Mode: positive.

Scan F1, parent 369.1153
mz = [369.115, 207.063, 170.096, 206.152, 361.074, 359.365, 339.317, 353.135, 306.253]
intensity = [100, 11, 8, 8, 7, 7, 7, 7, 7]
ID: Neutral losses: C6H10O5 to 207.063. Best ion formula, uncertain: C15H22NaO9+. It comes off at 0.7 min.

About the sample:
Sample origin: Homo sapiens
Mass spectrometer: Q Exactive
This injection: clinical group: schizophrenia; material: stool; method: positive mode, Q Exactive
Dataset: Schizophrenia and aging study
